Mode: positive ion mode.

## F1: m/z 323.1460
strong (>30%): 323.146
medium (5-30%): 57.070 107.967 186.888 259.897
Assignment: Ion formula C15H24NaO6+; adduct and structure open. Another ion of the same compound would help confirm this. RT = 8.7 min

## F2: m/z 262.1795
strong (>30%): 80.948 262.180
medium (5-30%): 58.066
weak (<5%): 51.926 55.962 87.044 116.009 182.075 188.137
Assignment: Unknown. RT = 8.7 min

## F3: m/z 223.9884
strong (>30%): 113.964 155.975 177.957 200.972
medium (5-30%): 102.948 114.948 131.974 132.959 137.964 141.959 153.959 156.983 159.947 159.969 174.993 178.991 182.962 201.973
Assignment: Reads as inorganic or metal-containing ion. (p = 0.80). RT = 8.7 min

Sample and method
Acquired on: Q Exactive
Run type: blank
Title: SEED - Fpr1
Tags: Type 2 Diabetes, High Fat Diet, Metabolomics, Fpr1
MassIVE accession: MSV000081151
